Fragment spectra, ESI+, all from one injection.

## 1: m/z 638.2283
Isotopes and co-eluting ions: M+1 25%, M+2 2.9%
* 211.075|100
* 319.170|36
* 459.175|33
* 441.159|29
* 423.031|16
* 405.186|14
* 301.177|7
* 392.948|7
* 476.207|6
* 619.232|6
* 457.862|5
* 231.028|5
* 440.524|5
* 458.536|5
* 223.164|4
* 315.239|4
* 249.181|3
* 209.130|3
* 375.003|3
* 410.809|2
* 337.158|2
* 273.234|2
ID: Tentative formulas, best first: C34H35F3N3O4S+ (score 0.39, explains 83%). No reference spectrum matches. Retention 42.8 min. Collision energy 35.

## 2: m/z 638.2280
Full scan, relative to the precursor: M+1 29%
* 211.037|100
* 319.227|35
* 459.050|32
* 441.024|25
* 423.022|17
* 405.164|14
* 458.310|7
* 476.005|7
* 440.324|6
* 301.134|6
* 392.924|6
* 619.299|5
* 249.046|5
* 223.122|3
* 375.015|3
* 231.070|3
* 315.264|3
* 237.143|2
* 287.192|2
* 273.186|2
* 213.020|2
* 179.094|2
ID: No confident formula. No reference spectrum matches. Retention 42.9 min. Collision energy 35.

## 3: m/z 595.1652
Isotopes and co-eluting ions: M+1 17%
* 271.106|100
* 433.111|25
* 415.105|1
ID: Ion formula C27H31O15+; adduct and structure open. This scan alone may not settle the call. Much of the strong signal is not assigned to this ion. Retention 43.1 min. Collision energy 35.

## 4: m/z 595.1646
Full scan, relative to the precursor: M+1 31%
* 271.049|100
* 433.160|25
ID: Ion formula C27H31O15+; adduct and structure open. This scan alone may not settle the call. Much of the strong signal is not assigned to this ion. Retention 43.1 min. Collision energy 35.

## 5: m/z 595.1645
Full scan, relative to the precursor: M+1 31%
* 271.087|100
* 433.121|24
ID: Ion formula C27H31O15+; adduct and structure open. Much of the strong signal is not assigned to this ion. Retention 43.1 min. Collision energy 35.

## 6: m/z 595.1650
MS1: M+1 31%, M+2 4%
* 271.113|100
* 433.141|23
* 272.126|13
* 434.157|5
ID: Ion formula C27H31O15+; adduct and structure open. This scan alone may not settle the call. Retention 43.2 min. Collision energy 35.

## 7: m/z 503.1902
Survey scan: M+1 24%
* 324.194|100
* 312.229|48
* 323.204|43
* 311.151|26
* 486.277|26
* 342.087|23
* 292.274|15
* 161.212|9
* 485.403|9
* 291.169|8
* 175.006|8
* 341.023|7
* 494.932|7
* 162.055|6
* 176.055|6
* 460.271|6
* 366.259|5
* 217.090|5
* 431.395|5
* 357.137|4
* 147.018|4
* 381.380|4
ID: No confident formula. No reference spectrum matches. Retention 43.2 min. Collision energy 35.

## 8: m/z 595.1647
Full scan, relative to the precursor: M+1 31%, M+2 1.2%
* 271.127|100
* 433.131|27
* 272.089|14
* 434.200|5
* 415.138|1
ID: Tentative composition C27H31O15+. This scan alone may not settle the call. Much of the strong signal is not assigned to this ion. Retention 43.2 min. Collision energy 35.

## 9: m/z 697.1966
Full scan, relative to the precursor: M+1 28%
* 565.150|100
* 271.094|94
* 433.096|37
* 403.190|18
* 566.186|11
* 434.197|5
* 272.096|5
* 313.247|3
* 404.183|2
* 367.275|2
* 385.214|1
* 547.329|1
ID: Tentative formulas, best first: C25H38N4O17P+ (score 0.15, explains 98%). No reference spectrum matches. Retention 43.3 min. Collision energy 35.

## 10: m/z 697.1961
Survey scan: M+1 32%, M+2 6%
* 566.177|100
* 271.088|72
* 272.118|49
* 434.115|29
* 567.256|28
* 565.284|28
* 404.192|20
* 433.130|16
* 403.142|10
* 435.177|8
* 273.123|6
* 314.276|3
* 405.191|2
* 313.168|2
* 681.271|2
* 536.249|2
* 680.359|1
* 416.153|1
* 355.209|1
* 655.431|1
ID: Tentative formulas, best first: C37H39FKN2O4S2+ (score 0.14, explains 95%). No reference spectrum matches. Retention 43.3 min. Collision energy 35.

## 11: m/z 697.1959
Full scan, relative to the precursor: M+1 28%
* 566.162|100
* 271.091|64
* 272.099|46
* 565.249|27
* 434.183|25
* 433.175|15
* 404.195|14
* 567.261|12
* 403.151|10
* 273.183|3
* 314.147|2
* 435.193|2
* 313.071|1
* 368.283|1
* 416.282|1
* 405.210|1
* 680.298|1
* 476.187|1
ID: No confident formula. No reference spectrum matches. Retention 43.3 min. Collision energy 35.

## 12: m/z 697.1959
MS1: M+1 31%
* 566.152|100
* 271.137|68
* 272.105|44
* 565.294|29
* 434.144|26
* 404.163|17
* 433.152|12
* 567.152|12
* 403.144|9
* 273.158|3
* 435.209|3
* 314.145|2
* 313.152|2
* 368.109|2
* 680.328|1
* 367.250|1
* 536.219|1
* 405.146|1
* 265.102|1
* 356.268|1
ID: Tentative formulas, best first: C25H38N4O17P+ (score 0.19, explains 90%). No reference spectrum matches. Retention 43.4 min. Collision energy 35.

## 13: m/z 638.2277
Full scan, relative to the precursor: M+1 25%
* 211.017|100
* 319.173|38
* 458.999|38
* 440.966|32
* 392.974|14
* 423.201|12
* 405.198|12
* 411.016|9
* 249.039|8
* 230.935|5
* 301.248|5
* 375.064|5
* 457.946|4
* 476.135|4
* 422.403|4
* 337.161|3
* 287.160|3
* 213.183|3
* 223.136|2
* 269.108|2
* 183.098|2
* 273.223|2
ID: Tentative composition C26H40NO17+. This scan alone may not settle the call. Retention 43.4 min. Collision energy 35.

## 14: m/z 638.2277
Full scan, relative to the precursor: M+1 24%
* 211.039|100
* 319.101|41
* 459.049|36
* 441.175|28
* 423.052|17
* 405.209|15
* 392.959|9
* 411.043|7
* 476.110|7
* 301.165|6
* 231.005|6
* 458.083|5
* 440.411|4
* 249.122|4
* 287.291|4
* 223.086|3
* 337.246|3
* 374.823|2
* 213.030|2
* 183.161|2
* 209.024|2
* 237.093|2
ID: Tentative composition C26H40NO17+. This scan alone may not settle the call. (p = 0.78). Retention 43.4 min. Collision energy 35.
Peak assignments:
  459.049 C13H17NO17+•
  441.175 C21H29O10+ (C5H11NO7 lost)
  301.165 C15H25O6+
  211.039 C13H7O3+

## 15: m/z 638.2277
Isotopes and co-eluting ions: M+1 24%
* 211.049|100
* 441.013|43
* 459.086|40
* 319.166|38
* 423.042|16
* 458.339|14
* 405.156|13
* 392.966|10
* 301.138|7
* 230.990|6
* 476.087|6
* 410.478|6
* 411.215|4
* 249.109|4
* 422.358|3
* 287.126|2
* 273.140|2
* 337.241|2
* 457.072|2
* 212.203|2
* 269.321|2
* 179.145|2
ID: Tentative composition C26H40NO17+. This scan alone may not settle the call. Retention 43.5 min. Collision energy 35.

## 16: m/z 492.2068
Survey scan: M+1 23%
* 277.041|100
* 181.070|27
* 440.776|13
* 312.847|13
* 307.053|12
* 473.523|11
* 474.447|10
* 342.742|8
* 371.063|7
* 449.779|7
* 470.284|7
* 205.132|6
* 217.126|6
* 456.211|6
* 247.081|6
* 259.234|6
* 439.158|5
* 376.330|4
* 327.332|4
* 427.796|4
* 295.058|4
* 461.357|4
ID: Tentative formulas, best first: C21H34NO12+ (score 0.34, explains 41%). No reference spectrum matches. Retention 43.5 min. Collision energy 35.

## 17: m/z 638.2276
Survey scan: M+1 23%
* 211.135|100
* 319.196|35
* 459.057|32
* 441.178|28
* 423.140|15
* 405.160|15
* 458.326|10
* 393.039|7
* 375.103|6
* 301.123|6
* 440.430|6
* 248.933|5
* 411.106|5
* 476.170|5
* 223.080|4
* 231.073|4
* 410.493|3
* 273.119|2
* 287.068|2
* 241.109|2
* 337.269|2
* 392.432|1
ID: Tentative composition C26H40NO17+. This scan alone may not settle the call. (p = 0.78). Retention 43.5 min. Collision energy 35.
Peak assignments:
  441.178 C24H27NO7+•
  405.160 C14H29O13+
  301.123 C21H17O2+
  211.135 C15H17N+•

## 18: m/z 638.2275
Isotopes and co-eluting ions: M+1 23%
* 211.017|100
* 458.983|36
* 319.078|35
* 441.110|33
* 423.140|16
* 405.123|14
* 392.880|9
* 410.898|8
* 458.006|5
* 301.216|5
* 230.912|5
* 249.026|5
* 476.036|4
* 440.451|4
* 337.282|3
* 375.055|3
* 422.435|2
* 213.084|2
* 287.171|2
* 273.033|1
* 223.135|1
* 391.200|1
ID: Tentative composition C26H40NO17+. This scan alone may not settle the call. Retention 43.5 min. Collision energy 35.

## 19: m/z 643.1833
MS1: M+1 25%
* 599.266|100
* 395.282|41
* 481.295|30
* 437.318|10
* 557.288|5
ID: Tentative composition C26H36NaO17+. Another ion of the same compound would help confirm this. Much of the strong signal is not assigned to this ion. Retention 43.5 min. Collision energy 35.

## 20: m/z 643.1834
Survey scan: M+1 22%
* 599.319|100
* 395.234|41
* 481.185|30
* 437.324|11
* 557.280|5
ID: Tentative composition C26H36NaO17+. Another ion of the same compound would help confirm this. Much of the strong signal is not assigned to this ion. Retention 43.5 min. Collision energy 35.

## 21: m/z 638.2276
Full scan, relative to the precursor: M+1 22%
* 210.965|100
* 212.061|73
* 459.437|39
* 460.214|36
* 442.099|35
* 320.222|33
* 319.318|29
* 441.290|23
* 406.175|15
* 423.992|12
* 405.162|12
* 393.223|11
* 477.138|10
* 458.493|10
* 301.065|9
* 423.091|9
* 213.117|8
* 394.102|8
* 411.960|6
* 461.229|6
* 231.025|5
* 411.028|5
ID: Tentative composition C26H40NO17+. This scan alone may not settle the call. Retention 43.6 min. Collision energy 35.

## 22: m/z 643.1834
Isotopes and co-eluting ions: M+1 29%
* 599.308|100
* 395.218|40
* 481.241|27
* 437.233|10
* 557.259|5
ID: Tentative composition C26H36NaO17+. Another ion of the same compound would help confirm this. Much of the strong signal is not assigned to this ion. Retention 43.6 min. Collision energy 35.

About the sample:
Listed for the study as a whole: Petroselinum crispum, blank sample
Mass spectrometer: LTQ-FT (Thermo Fisher Scientific)
Sample: cultivar: Paramount; organism: Petroselinum crispum; tissue: root
Dataset: LC-MS analysis of parsley
